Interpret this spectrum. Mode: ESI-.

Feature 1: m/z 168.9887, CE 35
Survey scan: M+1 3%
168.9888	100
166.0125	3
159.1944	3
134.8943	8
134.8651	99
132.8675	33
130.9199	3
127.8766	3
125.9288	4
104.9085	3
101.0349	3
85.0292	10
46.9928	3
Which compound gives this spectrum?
Likely inorganic or metal-containing ion. (p = 0.80). tR 653 s.

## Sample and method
Mass spectrometer: Thermo Orbitrap Exploris 480
Study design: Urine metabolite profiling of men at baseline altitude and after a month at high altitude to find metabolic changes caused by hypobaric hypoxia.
Run type: pooled QC
Sample metadata: sample source: Solvent Mixture; chromatography: Reversed phase; ACQUITY UPLC HSS C18 (100 x 2.1mm,1.8um)
Study: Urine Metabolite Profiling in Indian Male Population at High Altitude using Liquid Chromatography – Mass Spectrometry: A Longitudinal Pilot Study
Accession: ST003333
